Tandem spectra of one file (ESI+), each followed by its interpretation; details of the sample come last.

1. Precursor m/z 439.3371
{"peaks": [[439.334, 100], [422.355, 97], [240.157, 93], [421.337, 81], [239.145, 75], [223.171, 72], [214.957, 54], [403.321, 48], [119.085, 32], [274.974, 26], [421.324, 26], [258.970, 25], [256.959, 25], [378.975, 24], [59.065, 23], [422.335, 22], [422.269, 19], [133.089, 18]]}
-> Ion formula probably C26H47O5+. This scan alone may not settle the call. RT = 1.1 min

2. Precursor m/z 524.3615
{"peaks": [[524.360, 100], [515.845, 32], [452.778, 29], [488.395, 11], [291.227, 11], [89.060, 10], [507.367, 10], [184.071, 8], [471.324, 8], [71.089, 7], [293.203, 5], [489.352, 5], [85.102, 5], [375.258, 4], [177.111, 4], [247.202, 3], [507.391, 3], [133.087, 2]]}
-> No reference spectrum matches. No formula scored well. Fragments with one fitting formula: 89.060 C4H9O2+, 85.102 C6H13+. Commonly read as 89.060 (polyethylene glycol unit), though other structures fit. RT = 1.2 min

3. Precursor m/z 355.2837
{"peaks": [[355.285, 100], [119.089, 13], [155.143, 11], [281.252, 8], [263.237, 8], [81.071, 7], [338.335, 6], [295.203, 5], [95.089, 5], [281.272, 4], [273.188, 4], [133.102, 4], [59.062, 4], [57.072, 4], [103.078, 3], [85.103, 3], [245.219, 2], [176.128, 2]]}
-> Ion formula probably C21H39O4+. RT = 1.6 min

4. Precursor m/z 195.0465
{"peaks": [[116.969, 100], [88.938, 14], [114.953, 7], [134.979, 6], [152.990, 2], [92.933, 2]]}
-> Likely inorganic or metal-containing ion. (p = 0.80). RT = 2.1 min

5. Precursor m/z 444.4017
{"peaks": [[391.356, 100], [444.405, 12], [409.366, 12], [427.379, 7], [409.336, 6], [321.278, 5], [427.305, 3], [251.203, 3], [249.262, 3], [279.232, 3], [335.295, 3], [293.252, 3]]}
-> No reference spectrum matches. Candidate ion formulas, none certain: C26H54NO4+ (47% of fragment height). Mass differences fit H2O + NH3 to 409.366. RT = 2.4 min

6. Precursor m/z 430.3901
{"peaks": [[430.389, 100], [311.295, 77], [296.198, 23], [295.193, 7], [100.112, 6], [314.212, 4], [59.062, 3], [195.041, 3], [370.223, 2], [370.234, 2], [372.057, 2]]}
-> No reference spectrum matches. Candidate ion formulas, none certain: C25H52NO4+ (35% of fragment height). Fragments with one fitting formula: 100.112 C6H14N+. RT = 2.9 min

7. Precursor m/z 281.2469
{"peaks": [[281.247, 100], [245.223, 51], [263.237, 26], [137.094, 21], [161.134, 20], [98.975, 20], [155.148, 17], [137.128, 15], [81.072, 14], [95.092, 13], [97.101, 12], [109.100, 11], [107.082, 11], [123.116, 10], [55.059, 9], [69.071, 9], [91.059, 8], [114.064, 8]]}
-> The ion is C18H33O2+. RT = 3.0 min

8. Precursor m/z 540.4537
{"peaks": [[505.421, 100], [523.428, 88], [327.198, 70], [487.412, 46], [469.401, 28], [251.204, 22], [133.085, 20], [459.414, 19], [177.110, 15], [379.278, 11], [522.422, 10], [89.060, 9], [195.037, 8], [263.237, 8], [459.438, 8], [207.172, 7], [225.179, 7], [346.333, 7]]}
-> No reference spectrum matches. No formula scored well. Mass differences fit NH3 to 523.428, H2O + NH3 to 505.421. Fragments with one fitting formula: 89.060 C4H9O2+. RT = 3.1 min

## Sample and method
Source: Homo sapiens
Method: positive mode QTOF
Material: fasted plasma
Clinical group: healthy control
Study: Metabolomics Workbench ST000664 - GNPS - Nutritional Psychiatric Illness Studies
Keywords: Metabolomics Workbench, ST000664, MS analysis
